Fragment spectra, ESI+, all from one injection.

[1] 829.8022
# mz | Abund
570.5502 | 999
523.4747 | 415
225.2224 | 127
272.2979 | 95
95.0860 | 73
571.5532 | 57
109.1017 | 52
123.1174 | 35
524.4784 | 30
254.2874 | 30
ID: Fragments with one fitting formula: 109.1017 C8H13+, 95.0860 C7H11+. Eluted at 27.7 min.

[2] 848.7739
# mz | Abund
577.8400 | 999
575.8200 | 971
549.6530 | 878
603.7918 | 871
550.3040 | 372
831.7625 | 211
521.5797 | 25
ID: Tentative composition C53H102NO6+. Some main peaks are unassigned, so the spectrum may be mixed. Eluted at 27.7 min.

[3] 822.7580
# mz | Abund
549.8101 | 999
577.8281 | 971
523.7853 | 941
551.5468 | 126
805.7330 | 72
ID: Tentative composition C51H100NO6+. Some main peaks are unassigned, so the spectrum may be mixed. Eluted at 27.8 min.

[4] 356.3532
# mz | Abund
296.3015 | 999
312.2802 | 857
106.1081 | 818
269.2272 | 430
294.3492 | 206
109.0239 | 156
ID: Tentative composition C22H46NO2+. Some main peaks are unassigned, so the spectrum may be mixed. Eluted at 27.8 min.

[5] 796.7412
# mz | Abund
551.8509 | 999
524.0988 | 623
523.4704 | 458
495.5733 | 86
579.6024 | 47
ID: Composition C49H98NO6+; not identified further. Some main peaks are unassigned, so the spectrum may be mixed. Eluted at 27.8 min.

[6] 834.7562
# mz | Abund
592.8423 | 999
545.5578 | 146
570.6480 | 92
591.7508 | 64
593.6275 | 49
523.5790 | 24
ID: Tentative composition C52H100NO6+. A better scan would help confirm this. Some main peaks are unassigned, so the spectrum may be mixed. Eluted at 27.8 min.

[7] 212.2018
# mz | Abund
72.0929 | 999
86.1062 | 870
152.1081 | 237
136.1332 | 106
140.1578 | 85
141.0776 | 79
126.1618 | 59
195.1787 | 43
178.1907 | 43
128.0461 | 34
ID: Composition C13H26NO+; not identified further. A better scan would help confirm this. Some main peaks are unassigned, so the spectrum may be mixed. Eluted at 27.9 min.

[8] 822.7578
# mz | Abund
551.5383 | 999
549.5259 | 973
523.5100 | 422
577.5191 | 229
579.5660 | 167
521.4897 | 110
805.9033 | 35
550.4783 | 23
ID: Tentative composition C51H100NO6+. A better scan would help confirm this. (p = 0.79). Eluted at 27.9 min.
Fragment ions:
- 523.5100 C34H67O3+
- 549.5259 C36H69O3+
- 577.5191 C37H69O4+

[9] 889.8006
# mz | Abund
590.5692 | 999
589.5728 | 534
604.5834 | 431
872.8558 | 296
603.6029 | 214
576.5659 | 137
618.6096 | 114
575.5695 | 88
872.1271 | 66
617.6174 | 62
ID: Tentative composition C55H105N2O6+. This ion alone may not settle the call. Eluted at 27.9 min.

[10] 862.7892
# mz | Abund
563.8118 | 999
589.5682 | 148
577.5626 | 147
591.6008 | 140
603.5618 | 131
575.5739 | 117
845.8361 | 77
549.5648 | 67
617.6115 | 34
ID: Tentative composition C54H104NO6+. A better scan would help confirm this. Some main peaks are unassigned, so the spectrum may be mixed. Eluted at 27.9 min.

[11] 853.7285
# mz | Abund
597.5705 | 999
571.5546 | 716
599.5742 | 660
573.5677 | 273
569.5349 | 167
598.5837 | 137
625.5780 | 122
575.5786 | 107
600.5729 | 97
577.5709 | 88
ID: Composition C53H98NaO6+; not identified further. A better scan would help confirm this. Eluted at 28.0 min.

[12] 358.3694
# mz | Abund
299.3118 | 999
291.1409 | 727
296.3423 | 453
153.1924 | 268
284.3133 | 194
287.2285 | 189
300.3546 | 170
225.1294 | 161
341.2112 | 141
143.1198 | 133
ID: Tentative composition C22H48NO2+. Eluted at 28.0 min.

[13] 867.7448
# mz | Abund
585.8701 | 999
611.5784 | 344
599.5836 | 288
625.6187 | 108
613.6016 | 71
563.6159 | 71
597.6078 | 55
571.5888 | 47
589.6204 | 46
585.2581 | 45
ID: Composition C54H100NaO6+; not identified further. A better scan would help confirm this. Some main peaks are unassigned, so the spectrum may be mixed. Eluted at 28.0 min.

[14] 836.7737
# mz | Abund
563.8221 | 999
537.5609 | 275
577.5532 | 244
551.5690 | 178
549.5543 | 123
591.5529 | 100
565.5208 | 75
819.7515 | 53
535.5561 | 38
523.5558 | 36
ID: Composition C52H102NO6+; not identified further. A better scan would help confirm this. Some main peaks are unassigned, so the spectrum may be mixed. Eluted at 28.0 min.

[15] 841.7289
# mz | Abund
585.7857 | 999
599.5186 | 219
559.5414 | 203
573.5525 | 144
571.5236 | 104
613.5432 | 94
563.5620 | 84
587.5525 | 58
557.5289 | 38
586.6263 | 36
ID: Composition C52H98NaO6+; not identified further. A better scan would help confirm this. Eluted at 28.0 min.

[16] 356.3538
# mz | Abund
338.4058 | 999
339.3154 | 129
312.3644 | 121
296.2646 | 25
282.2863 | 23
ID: Composition C22H46NO2+; not identified further. Some main peaks are unassigned, so the spectrum may be mixed. Eluted at 28.1 min.

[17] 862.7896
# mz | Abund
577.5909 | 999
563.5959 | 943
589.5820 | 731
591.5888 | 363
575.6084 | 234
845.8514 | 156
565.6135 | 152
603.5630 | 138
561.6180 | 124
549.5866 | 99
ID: Tentative composition C54H104NO6+. A better scan would help confirm this. Eluted at 28.1 min.

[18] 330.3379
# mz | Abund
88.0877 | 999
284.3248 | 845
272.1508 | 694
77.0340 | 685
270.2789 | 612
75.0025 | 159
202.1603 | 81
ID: Composition C20H44NO2+; not identified further. Some main peaks are unassigned, so the spectrum may be mixed. Eluted at 28.1 min.

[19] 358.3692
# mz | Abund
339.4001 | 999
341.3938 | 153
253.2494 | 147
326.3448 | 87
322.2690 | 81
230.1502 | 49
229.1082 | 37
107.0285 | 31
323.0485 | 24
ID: Composition C22H48NO2+; not identified further. Some main peaks are unassigned, so the spectrum may be mixed. Eluted at 28.1 min.

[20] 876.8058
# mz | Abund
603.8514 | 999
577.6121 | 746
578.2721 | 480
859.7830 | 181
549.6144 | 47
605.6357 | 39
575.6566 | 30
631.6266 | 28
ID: Tentative composition C55H106NO6+. Some main peaks are unassigned, so the spectrum may be mixed. Eluted at 28.2 min.

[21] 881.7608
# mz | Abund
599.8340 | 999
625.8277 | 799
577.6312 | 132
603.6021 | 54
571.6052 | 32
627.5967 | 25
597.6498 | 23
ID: Composition C55H102NaO6+; not identified further. A better scan would help confirm this. Some main peaks are unassigned, so the spectrum may be mixed. Eluted at 28.2 min.

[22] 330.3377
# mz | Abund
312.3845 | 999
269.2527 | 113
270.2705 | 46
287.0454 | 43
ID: Composition C20H44NO2+; not identified further. Some main peaks are unassigned, so the spectrum may be mixed. Eluted at 28.3 min.

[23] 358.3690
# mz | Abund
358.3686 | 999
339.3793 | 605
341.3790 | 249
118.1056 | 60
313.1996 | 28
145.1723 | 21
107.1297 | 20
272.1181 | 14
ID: Tentative composition C22H48NO2+. Eluted at 28.3 min.

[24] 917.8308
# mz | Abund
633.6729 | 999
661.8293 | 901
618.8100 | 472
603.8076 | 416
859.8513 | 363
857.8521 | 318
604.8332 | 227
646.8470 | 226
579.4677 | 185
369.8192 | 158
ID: Tentative composition C57H109N2O6+. This ion alone may not settle the call. Eluted at 28.3 min.

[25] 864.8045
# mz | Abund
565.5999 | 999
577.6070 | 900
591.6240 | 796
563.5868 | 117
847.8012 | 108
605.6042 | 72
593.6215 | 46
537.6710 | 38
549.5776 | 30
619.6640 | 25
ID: Tentative composition C54H106NO6+. A better scan would help confirm this. Eluted at 28.4 min.

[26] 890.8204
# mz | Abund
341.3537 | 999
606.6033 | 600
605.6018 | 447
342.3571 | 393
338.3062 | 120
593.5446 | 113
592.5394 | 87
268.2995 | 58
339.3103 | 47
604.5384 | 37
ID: Tentative composition C56H108NO6+. Some main peaks are unassigned, so the spectrum may be mixed. Eluted at 28.4 min.

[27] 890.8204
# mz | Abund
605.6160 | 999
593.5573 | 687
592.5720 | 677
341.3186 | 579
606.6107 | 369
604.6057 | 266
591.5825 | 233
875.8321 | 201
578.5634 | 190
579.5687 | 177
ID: Composition C56H108NO6+; not identified further. Eluted at 28.4 min.

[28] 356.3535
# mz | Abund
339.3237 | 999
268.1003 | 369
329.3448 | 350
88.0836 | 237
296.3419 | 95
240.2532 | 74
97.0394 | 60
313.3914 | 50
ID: Composition C22H46NO2+; not identified further. Eluted at 28.4 min.

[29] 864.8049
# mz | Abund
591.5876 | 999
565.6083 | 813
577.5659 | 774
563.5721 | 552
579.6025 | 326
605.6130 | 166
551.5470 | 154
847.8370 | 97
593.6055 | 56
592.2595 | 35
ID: Composition C54H106NO6+; not identified further. A better scan would help confirm this. Eluted at 28.5 min.

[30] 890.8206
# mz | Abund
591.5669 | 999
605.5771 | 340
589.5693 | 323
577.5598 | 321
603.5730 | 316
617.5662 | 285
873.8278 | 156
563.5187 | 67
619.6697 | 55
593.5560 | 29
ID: Composition C56H108NO6+; not identified further. A better scan would help confirm this. Eluted at 28.5 min.

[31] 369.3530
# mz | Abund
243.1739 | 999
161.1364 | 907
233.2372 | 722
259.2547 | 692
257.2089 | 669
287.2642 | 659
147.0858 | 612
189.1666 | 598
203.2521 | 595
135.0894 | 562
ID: Tentative composition C27H45+. A better scan would help confirm this. Some main peaks are unassigned, so the spectrum may be mixed. Eluted at 28.6 min.

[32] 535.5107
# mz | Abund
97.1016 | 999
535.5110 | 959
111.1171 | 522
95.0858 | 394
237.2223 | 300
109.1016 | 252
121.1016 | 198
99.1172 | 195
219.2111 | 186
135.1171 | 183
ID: Tentative composition C35H67O3+. (p = 0.58). Eluted at 28.6 min.
Fragment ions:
- 95.0858 C7H11+
- 97.1016 C7H13+
- 99.1172 C7H15+
- 109.1016 C8H13+
- 111.1171 C8H15+
- 121.1016 C9H13+
- 135.1171 C10H15+
- 219.2111 C16H27+
- 237.2223 C16H29O+
- 535.5110 precursor

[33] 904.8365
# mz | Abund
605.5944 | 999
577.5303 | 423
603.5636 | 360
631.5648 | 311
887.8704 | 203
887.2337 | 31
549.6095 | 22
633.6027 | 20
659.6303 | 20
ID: Tentative composition C57H110NO6+. A better scan would help confirm this. Eluted at 28.6 min.

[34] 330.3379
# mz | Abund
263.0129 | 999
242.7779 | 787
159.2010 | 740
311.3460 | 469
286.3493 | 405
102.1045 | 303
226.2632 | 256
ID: Tentative composition C20H44NO2+. Some main peaks are unassigned, so the spectrum may be mixed. Eluted at 28.6 min.

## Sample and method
Species: Homo sapiens
MS platform: LTQ Orbitrap Velos
Run details: material: cells; strain: HEK293T; treatment: empty vector control (PLVX); time: 48 h
Dataset: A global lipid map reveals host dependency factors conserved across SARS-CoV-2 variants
